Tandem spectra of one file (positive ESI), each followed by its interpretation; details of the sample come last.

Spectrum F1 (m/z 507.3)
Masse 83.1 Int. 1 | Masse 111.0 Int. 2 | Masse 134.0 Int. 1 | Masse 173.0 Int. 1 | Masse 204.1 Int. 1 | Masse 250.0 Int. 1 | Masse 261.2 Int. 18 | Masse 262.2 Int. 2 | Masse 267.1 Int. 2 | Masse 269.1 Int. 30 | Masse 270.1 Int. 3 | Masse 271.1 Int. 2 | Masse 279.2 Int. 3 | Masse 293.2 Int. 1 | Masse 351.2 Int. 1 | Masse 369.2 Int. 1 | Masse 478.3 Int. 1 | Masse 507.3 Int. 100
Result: Best ion formula, uncertain: C26H44NaO8+. RT = 193 s

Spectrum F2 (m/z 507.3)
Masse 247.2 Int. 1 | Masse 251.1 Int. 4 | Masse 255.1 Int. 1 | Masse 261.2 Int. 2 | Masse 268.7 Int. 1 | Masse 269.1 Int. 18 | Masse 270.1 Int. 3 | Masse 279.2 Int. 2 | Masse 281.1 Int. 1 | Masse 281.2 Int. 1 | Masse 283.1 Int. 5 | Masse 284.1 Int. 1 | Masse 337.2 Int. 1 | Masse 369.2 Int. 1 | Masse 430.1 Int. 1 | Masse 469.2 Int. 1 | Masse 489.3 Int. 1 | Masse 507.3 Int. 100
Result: Best ion formula, uncertain: C28H43O8+. This ion alone may not settle the call. RT = 195 s

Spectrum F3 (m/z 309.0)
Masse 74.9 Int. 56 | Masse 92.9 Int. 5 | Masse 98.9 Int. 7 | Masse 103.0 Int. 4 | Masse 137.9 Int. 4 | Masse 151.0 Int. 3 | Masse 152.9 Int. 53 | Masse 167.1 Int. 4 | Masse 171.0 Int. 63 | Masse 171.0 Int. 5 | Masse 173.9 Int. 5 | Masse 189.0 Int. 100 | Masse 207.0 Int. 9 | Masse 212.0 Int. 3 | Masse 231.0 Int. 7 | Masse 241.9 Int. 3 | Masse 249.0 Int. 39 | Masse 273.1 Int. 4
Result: Likely inorganic or metal-containing ion. RT = 200 s

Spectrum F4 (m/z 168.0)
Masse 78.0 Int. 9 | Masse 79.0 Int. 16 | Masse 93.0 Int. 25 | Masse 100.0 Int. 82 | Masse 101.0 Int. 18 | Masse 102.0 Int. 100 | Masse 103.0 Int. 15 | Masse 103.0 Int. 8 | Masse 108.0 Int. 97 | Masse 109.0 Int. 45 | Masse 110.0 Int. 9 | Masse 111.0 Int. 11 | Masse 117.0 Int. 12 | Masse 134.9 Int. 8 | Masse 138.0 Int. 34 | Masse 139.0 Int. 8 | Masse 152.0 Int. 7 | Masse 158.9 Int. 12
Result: Probably not a sample metabolite as such: magnesium adduct ion, MgC5H8N2OS+. RT = 200 s

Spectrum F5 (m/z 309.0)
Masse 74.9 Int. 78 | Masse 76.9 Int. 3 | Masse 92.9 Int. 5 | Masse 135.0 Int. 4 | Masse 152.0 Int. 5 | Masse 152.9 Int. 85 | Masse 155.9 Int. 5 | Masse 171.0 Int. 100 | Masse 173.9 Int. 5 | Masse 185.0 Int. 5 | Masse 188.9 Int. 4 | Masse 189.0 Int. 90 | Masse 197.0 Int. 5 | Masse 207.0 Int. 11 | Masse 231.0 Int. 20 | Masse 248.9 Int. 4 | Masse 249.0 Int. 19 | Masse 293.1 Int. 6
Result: Likely inorganic or metal-containing ion. RT = 205 s

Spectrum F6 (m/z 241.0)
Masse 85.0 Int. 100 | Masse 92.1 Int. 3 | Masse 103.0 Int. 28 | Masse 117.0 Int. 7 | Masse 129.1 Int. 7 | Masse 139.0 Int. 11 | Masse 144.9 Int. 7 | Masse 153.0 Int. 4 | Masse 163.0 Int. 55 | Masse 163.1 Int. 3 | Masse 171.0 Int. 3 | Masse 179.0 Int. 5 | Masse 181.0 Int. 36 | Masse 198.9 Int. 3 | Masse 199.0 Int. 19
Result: Likely inorganic or metal-containing ion. RT = 209 s

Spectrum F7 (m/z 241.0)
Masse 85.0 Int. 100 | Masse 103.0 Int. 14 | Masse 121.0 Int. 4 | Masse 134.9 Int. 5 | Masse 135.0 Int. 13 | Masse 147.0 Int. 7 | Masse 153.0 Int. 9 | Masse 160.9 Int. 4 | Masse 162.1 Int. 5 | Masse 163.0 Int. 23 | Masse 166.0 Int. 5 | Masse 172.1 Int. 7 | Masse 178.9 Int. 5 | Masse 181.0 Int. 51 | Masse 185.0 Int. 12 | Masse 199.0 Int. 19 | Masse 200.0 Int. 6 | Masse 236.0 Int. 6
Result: Likely inorganic or metal-containing ion. RT = 210 s

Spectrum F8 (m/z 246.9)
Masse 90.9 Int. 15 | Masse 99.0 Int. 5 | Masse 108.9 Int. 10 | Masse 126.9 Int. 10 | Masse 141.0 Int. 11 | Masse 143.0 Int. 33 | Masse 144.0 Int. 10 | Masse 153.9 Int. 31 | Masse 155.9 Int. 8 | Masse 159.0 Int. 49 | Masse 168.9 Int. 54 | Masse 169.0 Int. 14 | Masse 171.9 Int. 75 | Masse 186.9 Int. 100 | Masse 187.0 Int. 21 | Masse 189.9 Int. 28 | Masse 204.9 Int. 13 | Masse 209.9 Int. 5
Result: Likely inorganic or metal-containing ion. A better scan would help confirm this. RT = 210 s

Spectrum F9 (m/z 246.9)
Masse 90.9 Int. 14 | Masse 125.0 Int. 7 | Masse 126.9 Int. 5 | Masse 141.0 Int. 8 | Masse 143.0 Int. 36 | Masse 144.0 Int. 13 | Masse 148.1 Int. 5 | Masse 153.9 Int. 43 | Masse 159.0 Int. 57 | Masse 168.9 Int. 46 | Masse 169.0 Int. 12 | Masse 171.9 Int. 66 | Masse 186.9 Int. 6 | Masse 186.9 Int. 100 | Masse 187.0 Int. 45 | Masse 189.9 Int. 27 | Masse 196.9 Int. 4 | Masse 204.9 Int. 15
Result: Likely inorganic or metal-containing ion. RT = 212 s

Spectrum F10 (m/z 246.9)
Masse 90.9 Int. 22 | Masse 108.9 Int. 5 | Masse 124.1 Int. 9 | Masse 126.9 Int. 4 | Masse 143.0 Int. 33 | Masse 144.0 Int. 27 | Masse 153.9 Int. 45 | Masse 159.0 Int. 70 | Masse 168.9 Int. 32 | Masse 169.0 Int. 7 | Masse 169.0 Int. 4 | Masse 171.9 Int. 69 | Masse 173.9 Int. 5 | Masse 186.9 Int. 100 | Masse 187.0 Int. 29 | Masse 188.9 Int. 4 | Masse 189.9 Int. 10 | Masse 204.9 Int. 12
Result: Likely inorganic or metal-containing ion. A better scan would help confirm this. RT = 215 s

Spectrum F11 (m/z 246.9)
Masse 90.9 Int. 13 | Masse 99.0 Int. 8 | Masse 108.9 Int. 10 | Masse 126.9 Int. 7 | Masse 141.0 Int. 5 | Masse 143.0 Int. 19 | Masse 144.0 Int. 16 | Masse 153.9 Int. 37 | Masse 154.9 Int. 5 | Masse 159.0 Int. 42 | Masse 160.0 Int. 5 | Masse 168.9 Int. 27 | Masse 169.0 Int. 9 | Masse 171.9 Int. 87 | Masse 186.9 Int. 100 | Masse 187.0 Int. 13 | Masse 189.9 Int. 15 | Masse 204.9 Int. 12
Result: Likely inorganic or metal-containing ion. A better scan would help confirm this. RT = 220 s

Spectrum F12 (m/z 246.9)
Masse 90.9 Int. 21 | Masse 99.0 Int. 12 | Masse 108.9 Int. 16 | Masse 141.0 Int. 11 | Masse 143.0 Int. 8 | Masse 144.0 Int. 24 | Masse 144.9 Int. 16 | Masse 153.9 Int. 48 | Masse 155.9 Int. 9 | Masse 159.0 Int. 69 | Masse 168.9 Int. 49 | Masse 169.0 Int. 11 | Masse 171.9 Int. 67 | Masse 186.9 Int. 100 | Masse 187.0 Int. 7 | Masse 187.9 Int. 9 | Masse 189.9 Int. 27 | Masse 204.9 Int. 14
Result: Likely inorganic or metal-containing ion. A better scan would help confirm this. RT = 222 s

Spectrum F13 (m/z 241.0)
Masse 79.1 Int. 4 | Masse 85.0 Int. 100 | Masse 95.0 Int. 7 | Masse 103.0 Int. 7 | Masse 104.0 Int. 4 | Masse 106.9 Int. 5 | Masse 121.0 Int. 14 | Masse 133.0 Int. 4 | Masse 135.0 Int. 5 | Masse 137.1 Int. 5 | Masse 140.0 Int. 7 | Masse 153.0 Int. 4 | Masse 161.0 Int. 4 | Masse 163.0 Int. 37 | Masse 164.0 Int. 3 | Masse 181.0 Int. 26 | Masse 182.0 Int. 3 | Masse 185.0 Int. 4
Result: Likely inorganic or metal-containing ion. RT = 222 s

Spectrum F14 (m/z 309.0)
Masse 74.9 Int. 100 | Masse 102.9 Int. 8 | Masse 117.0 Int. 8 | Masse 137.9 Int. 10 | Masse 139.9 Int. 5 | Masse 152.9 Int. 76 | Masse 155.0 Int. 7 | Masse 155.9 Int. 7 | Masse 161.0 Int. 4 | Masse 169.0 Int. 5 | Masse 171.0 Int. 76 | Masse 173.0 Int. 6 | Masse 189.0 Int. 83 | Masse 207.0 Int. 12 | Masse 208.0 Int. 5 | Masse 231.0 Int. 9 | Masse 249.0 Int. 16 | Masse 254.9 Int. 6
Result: Likely inorganic or metal-containing ion. RT = 223 s

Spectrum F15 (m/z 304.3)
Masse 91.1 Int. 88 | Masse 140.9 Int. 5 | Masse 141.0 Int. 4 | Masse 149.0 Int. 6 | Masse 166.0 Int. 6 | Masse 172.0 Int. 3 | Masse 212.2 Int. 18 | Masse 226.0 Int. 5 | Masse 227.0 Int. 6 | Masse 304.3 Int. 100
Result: Best ion formula, uncertain: C21H38N+. Class: Benzene and substituted derivatives. RT = 223 s

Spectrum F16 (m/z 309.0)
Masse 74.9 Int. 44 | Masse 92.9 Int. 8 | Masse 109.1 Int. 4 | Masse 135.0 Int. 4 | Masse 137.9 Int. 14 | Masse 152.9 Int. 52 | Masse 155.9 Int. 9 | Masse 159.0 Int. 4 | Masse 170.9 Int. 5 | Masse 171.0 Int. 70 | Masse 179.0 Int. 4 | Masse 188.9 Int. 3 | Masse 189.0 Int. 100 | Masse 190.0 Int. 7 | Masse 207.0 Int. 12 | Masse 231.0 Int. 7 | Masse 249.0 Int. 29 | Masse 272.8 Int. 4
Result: Likely inorganic or metal-containing ion. RT = 225 s

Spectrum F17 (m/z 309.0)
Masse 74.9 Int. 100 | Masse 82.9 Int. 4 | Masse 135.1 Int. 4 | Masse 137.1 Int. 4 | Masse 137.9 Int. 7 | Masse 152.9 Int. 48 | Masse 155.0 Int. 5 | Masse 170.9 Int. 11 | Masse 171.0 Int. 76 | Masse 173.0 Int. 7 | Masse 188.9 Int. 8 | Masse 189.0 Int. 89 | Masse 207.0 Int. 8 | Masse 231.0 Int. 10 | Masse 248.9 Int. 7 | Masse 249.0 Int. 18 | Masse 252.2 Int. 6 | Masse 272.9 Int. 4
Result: Likely inorganic or metal-containing ion. RT = 226 s

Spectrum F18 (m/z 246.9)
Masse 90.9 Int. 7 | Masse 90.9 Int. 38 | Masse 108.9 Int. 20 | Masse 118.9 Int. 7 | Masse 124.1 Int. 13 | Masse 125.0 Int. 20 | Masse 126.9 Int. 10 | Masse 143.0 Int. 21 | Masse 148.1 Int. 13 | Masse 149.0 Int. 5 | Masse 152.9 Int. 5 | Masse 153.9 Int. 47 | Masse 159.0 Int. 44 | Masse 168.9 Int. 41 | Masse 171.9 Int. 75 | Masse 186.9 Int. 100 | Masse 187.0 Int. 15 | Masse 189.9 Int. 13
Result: Likely inorganic or metal-containing ion. A better scan would help confirm this. RT = 226 s

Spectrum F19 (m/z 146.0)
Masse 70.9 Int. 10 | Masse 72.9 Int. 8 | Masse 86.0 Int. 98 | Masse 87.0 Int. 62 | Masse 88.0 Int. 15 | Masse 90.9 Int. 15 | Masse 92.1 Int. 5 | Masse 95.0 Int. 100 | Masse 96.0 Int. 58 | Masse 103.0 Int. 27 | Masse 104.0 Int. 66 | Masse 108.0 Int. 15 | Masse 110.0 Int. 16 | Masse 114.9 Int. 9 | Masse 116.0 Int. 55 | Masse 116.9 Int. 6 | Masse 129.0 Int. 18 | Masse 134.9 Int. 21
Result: Likely inorganic or metal-containing ion. A better scan would help confirm this. RT = 228 s

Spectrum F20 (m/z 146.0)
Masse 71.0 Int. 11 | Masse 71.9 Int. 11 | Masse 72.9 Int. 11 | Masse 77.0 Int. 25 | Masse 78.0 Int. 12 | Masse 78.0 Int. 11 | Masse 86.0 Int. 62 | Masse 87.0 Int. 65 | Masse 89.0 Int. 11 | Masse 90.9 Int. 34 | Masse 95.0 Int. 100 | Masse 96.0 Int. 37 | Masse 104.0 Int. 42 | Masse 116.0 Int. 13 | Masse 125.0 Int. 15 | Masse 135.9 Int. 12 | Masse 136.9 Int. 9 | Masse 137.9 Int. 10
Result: Likely inorganic or metal-containing ion. A better scan would help confirm this. RT = 230 s

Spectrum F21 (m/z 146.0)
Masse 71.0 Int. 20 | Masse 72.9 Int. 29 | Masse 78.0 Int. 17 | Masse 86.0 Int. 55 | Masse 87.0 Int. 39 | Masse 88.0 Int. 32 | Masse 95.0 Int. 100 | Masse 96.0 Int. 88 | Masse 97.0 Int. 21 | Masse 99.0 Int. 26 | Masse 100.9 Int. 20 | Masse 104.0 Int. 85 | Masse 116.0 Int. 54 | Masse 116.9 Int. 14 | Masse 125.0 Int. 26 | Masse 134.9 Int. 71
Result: Likely inorganic or metal-containing ion. A better scan would help confirm this. RT = 244 s

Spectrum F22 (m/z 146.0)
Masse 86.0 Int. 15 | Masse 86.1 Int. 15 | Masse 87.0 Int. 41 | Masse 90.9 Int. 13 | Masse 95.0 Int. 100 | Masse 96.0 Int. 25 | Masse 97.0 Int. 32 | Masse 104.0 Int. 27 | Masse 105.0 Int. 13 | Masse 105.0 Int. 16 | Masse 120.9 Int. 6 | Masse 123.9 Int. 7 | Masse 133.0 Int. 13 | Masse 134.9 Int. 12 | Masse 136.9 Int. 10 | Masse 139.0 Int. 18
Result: Likely inorganic or metal-containing ion. A better scan would help confirm this. RT = 245 s

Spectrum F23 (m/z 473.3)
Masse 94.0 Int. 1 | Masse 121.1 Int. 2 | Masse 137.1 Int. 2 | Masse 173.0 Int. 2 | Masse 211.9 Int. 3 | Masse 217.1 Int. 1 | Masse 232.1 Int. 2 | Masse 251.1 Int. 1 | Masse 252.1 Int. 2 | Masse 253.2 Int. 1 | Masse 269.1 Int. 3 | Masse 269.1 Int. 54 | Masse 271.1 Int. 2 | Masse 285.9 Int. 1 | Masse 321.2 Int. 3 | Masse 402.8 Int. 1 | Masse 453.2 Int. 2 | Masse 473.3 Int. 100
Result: C26H42NaO6+; most likely C26H42O6 as [M+Na]+. No structure assigned. A better scan would help confirm this. RT = 278 s

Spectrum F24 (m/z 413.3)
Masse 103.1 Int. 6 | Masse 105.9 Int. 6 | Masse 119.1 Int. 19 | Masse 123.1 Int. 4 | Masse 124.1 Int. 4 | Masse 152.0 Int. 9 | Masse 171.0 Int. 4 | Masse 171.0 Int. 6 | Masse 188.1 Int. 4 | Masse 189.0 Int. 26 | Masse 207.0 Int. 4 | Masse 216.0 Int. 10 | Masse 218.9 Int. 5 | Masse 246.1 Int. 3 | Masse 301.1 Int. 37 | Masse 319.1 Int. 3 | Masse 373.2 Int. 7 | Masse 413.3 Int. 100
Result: [M+Na]+ of C24H38O4; a weak lead is Diisooctyl phthalate, CC(C)CCCCCOC(=O)c1ccccc1C(=O)OCCCCCC(C)C or something close to it. RT = 314 s

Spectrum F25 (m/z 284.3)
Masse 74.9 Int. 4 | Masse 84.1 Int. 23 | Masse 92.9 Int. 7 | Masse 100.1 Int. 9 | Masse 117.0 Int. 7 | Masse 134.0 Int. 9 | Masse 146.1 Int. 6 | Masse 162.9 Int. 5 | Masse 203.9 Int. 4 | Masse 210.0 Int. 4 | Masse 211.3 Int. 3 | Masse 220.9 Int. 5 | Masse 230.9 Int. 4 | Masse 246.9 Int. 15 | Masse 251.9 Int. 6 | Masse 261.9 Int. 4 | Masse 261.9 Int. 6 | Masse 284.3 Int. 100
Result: Best ion formula, uncertain: C18H38NO+. A better scan would help confirm this. RT = 317 s

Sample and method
Acquired on: Maxis II HD Bruker q-TOF
Run type: standard
Dataset: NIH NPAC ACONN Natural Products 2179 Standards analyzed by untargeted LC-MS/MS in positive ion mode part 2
